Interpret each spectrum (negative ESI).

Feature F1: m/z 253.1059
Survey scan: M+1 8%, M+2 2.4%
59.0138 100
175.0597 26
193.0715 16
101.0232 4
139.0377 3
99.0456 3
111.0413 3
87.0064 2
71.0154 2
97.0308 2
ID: Precursor loses C6H6 to 175.0597. Fragments with one fitting formula: 59.0138 C2H3O2-. RT 6.0 min.

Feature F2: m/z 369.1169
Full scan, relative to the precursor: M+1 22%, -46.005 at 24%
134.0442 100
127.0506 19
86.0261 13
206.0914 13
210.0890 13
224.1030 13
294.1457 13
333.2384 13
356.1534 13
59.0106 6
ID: Fragments with one fitting formula: 86.0261 C3H4NO2-. RT 6.0 min.

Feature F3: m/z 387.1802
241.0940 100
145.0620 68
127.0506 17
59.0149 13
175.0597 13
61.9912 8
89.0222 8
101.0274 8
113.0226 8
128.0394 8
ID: Fragments with one fitting formula: 145.0620 C5H9N2O3-, 59.0149 C2H3O2-. RT 6.0 min.

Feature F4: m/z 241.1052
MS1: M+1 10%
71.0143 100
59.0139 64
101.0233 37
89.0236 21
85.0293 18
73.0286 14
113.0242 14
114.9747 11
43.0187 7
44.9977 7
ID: Fragments with one fitting formula: 89.0236 C3H5O3-, 73.0286 C3H5O2-, 71.0143 C3H3O2-, 59.0139 C2H3O2-, 43.0187 C2H3O-. Possible markers: 89.0236 (lactate). RT 6.0 min.

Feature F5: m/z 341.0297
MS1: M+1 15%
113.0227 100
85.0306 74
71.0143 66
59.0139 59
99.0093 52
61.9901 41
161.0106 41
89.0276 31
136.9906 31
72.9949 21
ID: Fragments with one fitting formula: 85.0306 C4H5O2-, 72.9949 C2HO3-, 71.0143 C3H3O2-, 59.0139 C2H3O2-. RT 6.0 min.

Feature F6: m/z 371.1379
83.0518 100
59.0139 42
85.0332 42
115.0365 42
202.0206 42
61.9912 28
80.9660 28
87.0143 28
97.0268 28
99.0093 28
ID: Fragments with one fitting formula: 59.0139 C2H3O2-. RT 6.0 min.

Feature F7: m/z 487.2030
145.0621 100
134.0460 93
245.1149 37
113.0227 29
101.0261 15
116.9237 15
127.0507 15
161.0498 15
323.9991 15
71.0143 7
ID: Fragments with one fitting formula: 145.0621 C5H9N2O3-, 71.0143 C3H3O2-. The spectrum may be mixed. RT 6.0 min.

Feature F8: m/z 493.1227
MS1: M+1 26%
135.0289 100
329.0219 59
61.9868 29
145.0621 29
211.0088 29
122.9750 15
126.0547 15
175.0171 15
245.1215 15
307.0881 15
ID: Fragments with one fitting formula: 145.0621 C5H9N2O3-. RT 6.0 min.

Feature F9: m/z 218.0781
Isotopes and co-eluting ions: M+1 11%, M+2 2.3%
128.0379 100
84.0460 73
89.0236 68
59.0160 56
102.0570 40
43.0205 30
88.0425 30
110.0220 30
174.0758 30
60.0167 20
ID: Ranked ion formulas (unconfirmed): C5H17NO6P-, score 0.23. Fragments with one fitting formula: 102.0570 C4H8NO2-, 89.0236 C3H5O3-, 88.0425 C3H6NO2-, 43.0205 C2H3O-. Possible markers: 89.0236 (lactate). RT 6.0 min.

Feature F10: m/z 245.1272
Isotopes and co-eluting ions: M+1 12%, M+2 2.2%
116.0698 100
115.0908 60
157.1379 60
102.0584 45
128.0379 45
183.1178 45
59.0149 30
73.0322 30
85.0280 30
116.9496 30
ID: Fragments with one fitting formula: 102.0584 C4H8NO2-, 59.0149 C2H3O2-. RT 6.0 min.

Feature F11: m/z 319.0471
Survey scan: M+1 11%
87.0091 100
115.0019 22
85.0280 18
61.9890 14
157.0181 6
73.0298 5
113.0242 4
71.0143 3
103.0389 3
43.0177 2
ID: Fragments with one fitting formula: 87.0091 C3H3O3-, 73.0298 C3H5O2-. RT 6.0 min.

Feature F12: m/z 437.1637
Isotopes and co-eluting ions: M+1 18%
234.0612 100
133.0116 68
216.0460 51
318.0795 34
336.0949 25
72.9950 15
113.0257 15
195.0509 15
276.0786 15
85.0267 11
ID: Fragments with one fitting formula: 113.0257 C5H5O3-, 72.9950 C2HO3-. RT 6.0 min.

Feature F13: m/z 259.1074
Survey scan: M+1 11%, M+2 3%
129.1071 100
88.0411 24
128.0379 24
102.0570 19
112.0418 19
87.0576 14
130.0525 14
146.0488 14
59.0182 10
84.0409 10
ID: Fragments with one fitting formula: 112.0418 C5H6NO2-, 102.0570 C4H8NO2-, 88.0411 C3H6NO2-, 87.0576 C3H7N2O-. RT 6.0 min.

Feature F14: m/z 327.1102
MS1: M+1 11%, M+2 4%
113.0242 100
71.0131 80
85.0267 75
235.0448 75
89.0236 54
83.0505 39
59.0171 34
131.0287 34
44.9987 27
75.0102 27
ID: Fragments with one fitting formula: 89.0236 C3H5O3-, 75.0102 C2H3O3-, 71.0131 C3H3O2-. Possible markers: 89.0236 (lactate). RT 6.0 min.

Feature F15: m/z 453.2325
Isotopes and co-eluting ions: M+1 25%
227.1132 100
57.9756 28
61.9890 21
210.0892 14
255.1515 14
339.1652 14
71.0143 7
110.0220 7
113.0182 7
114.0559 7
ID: Fragments with one fitting formula: 71.0143 C3H3O2-. RT 6.0 min.

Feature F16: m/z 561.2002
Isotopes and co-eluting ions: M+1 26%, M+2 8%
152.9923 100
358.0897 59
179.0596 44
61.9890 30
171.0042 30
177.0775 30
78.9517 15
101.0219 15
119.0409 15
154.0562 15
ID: No confident match or formula. RT 6.1 min.

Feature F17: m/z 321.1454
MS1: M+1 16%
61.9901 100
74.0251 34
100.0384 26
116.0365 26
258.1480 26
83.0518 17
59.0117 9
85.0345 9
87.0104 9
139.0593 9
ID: Fragments with one fitting formula: 87.0104 C3H3O3-, 74.0251 C2H4NO2-. Possible markers: 74.0251 (glycinate). RT 6.1 min.

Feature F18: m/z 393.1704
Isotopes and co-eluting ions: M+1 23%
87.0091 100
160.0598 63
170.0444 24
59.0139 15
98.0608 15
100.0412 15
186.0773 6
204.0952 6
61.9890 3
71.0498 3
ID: Fragments with one fitting formula: 87.0091 C3H3O3-, 59.0139 C2H3O2-. RT 6.1 min.

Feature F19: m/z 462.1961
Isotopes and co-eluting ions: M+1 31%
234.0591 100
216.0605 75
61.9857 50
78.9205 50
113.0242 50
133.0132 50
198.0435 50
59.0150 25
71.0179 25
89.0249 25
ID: Fragments with one fitting formula: 89.0249 C3H5O3-, 59.0150 C2H3O2-. Possible markers: 89.0249 (lactate). RT 6.1 min.

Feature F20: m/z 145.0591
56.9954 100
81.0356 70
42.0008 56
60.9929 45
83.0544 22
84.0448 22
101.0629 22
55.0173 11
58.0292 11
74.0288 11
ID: No annotation. RT 6.1 min.

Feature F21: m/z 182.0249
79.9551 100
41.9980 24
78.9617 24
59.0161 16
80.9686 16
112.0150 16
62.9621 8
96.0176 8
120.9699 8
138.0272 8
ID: Unknown. RT 6.1 min.

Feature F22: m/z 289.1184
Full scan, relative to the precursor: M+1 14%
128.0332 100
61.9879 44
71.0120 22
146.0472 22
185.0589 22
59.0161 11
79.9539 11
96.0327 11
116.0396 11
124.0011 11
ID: Unassigned. RT 6.1 min.

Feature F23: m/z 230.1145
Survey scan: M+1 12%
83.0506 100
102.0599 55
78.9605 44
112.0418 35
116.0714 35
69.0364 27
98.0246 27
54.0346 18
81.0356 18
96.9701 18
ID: Fragments with one fitting formula: 116.0714 C5H10NO2-, 112.0418 C5H6NO2-, 69.0364 C4H5O-, 54.0346 C3H4N-. RT 6.1 min.

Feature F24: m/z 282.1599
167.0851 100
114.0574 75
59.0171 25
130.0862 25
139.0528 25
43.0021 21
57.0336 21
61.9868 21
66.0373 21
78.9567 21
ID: Fragments with one fitting formula: 57.0336 C3H5O-. RT 6.1 min.

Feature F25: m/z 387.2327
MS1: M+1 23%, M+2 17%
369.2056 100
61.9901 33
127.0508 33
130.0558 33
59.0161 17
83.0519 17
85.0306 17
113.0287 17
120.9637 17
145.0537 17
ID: Fragments with one fitting formula: 85.0306 C4H5O2-. RT 6.1 min.

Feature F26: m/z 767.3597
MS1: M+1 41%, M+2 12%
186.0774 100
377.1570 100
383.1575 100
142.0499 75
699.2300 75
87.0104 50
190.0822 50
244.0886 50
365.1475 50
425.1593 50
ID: Fragments with one fitting formula: 87.0104 C3H3O3-. RT 6.1 min.

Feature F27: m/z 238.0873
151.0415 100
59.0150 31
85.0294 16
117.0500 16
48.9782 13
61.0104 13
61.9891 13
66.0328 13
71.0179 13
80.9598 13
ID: Ranked ion formulas (unconfirmed): C12H13FNO3-, score 0.12. Fragments with one fitting formula: 59.0150 C2H3O2-. RT 6.1 min.

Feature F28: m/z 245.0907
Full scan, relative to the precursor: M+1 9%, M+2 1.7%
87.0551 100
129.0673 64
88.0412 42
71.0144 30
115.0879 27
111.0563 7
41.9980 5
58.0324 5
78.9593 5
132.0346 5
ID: Fragments with one fitting formula: 115.0879 C5H11N2O-, 88.0412 C3H6NO2-, 71.0144 C3H3O2-. RT 6.1 min.

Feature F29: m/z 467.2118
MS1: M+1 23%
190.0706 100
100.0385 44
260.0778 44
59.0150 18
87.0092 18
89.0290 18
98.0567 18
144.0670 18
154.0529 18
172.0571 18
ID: Ranked ion formulas (unconfirmed): C21H31N4O8-, score 0.09. Fragments with one fitting formula: 87.0092 C3H3O3-, 59.0150 C2H3O2-. RT 6.1 min.

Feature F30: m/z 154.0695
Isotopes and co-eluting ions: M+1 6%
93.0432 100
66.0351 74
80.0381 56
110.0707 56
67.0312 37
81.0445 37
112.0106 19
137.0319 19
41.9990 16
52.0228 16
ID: No annotation. RT 6.1 min.

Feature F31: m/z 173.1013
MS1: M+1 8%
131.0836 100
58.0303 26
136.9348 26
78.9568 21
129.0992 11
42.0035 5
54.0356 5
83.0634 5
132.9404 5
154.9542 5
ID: Unknown. RT 6.1 min.

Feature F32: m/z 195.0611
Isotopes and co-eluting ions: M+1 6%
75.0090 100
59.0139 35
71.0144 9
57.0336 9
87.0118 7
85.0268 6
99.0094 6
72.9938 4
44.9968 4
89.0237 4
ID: Fragments with one fitting formula: 75.0090 C2H3O3-, 59.0139 C2H3O2-, 57.0336 C3H5O-. RT 6.1 min.

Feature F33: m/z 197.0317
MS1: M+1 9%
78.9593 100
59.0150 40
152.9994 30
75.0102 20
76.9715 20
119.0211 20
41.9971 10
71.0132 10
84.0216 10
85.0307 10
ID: Fragments with one fitting formula: 75.0102 C2H3O3-, 71.0132 C3H3O2-, 59.0150 C2H3O2-. RT 6.1 min.

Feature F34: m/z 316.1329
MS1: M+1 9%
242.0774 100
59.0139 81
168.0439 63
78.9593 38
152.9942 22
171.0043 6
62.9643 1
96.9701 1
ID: Ranked ion formulas (unconfirmed): C14H23NO5P-, score 0.20. Fragments with one fitting formula: 59.0139 C2H3O2-. RT 6.1 min.

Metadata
Organism: Haliotis discus hannai
Mass spectrometer: ABI Sciex 5600 TripleTOF
Method: negative ion mode, HILIC
Treatment: 31 °C acute heat for 3 hours
Material: hepatopancreas
Acclimation: 30 °C for 62 days
This injection: heat exposure: group H exposure to 31°C for 3hours; chromatography: HILIC; Acquity UPLC BEH Amide (100 x 2.1mm, 1.7µm)
Dataset: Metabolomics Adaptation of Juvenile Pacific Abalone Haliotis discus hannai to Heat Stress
